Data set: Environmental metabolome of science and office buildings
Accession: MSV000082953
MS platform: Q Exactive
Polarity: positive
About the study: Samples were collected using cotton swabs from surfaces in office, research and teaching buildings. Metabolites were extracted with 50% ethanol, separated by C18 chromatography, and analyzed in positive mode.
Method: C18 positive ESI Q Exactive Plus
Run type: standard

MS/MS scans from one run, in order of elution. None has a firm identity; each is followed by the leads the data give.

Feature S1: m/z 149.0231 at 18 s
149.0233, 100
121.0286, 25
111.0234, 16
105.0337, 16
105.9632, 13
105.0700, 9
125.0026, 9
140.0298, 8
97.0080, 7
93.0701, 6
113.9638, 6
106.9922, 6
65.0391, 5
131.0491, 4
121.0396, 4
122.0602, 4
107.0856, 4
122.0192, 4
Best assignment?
The ion is C8H5O3+.

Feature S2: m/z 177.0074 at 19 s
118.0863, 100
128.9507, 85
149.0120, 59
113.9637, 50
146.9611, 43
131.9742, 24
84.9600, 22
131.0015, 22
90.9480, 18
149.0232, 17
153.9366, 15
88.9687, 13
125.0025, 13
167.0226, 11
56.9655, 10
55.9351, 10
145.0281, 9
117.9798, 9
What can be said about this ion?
Likely metal adduct ion. Confidence 0.62.

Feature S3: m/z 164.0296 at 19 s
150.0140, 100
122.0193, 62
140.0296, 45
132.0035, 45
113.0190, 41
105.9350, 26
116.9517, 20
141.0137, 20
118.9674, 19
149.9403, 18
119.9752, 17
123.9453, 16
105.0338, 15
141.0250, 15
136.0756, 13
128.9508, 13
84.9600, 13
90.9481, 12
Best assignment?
Losses from the precursor: CH4O to 132.0035, C2H2O to 122.0193.

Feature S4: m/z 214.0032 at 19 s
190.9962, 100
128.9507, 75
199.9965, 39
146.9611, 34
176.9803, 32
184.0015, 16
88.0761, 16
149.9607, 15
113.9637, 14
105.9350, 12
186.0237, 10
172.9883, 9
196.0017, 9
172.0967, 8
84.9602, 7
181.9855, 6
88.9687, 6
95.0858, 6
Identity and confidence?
Reads as iron adduct ion (FeC6H10N2O3+). A better scan would help confirm this. Confidence 0.87.

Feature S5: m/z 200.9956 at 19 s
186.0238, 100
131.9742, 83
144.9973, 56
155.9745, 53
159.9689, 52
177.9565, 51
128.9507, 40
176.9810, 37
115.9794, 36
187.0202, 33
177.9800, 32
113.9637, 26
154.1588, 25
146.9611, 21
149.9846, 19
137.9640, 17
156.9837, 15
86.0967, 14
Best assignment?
Likely inorganic or metal-containing ion. Confidence 0.80.

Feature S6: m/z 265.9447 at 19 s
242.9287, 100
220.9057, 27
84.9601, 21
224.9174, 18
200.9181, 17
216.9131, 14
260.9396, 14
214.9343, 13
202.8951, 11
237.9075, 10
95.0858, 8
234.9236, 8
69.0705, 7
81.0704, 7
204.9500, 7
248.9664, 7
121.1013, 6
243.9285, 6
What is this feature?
Likely inorganic or metal-containing ion. Confidence 0.80.

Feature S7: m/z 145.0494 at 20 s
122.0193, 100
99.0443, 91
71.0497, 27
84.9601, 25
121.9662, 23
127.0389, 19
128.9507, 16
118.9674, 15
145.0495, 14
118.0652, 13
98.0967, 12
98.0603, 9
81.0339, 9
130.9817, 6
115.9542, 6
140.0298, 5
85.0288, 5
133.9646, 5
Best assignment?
The ion is C6H9O4+. Much of the strong signal is not assigned to this ion.

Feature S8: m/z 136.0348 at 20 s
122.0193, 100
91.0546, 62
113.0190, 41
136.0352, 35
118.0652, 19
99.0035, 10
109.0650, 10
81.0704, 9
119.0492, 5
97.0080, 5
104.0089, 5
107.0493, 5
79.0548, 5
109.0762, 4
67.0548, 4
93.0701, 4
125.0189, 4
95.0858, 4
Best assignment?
Fragments with one fitting formula: 91.0546 C7H7+.

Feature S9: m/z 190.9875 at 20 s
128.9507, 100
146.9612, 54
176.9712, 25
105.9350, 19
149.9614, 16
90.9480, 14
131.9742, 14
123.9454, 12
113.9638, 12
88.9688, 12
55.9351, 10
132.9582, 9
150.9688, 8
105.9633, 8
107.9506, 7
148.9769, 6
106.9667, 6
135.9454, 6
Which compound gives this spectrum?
Likely inorganic or metal-containing ion. Confidence 0.80.

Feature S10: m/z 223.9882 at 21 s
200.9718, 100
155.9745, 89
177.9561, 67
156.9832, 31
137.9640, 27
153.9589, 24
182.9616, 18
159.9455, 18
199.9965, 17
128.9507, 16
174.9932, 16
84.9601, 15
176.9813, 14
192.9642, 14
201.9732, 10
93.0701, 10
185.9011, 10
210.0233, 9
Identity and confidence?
Likely inorganic or metal-containing ion. Confidence 0.80.

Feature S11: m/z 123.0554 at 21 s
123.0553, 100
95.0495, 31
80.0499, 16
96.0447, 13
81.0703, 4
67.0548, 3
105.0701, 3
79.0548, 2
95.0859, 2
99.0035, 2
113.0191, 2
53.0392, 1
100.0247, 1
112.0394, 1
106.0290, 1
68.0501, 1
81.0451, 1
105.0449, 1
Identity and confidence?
The ion is C6H7N2O+.

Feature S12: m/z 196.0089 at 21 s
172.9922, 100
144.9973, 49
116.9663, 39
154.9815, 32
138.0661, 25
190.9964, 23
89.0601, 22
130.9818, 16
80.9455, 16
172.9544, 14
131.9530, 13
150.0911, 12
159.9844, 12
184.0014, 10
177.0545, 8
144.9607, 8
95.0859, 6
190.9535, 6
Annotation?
Likely inorganic or metal-containing ion. A better scan would help confirm this. Confidence 0.78.

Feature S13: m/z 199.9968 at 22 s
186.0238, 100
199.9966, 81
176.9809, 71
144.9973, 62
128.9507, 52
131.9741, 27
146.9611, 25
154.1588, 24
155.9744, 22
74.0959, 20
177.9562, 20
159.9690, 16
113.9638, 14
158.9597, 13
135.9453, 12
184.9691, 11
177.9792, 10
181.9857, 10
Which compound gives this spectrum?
Likely inorganic or metal-containing ion. Confidence 0.80.

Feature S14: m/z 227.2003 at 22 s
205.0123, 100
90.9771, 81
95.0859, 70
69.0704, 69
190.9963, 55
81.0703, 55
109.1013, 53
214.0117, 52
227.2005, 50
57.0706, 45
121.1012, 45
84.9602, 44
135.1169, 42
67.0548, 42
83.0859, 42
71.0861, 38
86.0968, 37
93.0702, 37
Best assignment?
Fragments with one fitting formula: 109.1013 C8H13+, 95.0859 C7H11+, 83.0859 C6H11+, 81.0703 C6H9+, 71.0861 C5H11+, 69.0704 C5H9+, 67.0548 C5H7+, 57.0706 C4H9+.

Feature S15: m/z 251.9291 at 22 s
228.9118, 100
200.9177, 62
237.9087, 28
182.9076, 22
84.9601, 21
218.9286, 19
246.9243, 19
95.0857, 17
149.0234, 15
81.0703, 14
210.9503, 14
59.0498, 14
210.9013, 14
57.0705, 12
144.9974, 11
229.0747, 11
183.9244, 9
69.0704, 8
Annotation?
Likely inorganic or metal-containing ion. Confidence 0.80.

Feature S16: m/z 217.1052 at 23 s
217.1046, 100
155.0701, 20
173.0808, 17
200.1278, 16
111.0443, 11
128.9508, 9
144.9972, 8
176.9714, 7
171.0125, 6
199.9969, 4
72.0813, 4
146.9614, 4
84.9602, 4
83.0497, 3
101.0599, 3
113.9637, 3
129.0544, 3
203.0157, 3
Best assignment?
Fragments with one fitting formula: 101.0599 C5H9O2+, 72.0813 C4H10N+.

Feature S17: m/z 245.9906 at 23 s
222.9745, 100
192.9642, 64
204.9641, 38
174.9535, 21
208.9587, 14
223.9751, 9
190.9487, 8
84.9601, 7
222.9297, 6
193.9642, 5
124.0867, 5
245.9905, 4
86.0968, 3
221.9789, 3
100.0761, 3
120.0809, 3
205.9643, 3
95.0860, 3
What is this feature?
Likely inorganic or metal-containing ion. Confidence 0.80.

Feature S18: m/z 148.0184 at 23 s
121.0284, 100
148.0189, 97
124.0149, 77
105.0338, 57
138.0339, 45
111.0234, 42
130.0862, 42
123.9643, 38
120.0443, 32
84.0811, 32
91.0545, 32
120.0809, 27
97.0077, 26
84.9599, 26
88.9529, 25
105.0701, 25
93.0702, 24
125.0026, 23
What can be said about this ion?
No confident match or formula.

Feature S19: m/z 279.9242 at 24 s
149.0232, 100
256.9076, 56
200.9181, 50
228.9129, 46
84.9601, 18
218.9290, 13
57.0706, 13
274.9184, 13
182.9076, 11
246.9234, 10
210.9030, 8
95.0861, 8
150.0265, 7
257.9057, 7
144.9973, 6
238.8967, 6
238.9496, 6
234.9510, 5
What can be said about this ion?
Likely inorganic or metal-containing ion. A better scan would help confirm this. Confidence 0.78.

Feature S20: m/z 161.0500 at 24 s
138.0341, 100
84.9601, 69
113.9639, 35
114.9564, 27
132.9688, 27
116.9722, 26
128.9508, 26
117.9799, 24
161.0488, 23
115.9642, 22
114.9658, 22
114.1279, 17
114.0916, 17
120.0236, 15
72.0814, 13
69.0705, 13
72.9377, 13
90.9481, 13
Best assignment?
Fragments with one fitting formula: 72.0814 C4H10N+, 69.0705 C5H9+.

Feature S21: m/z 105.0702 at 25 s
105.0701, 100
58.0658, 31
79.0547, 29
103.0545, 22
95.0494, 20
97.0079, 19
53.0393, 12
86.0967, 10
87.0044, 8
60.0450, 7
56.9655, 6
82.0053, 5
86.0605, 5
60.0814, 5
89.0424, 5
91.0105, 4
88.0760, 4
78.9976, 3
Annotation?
Fragments with one fitting formula: 103.0545 C8H7+, 79.0547 C6H7+.

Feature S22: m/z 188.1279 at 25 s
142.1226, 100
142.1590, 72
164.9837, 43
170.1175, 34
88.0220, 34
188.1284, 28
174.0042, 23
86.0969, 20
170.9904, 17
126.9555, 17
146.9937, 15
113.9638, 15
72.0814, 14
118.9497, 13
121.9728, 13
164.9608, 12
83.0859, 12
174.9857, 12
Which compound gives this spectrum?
C9H18NO3+; most likely C9H17NO3 as [M+H]+. No structure assigned.

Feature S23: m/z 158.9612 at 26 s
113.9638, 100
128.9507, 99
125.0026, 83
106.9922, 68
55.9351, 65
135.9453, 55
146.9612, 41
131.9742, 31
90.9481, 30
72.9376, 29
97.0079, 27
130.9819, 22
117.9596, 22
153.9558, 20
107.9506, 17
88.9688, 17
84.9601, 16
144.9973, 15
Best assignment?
Likely inorganic or metal-containing ion. Confidence 0.80.

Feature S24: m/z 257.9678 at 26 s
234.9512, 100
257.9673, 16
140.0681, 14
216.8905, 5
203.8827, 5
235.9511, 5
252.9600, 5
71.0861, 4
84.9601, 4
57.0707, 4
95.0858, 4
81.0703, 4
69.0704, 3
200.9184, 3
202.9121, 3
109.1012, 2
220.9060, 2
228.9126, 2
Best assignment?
Likely inorganic or metal-containing ion. Confidence 0.80.

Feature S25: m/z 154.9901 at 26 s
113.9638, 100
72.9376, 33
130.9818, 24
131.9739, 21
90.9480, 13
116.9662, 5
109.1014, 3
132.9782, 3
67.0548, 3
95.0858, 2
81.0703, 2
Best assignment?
Likely inorganic or metal-containing ion. Confidence 0.80.
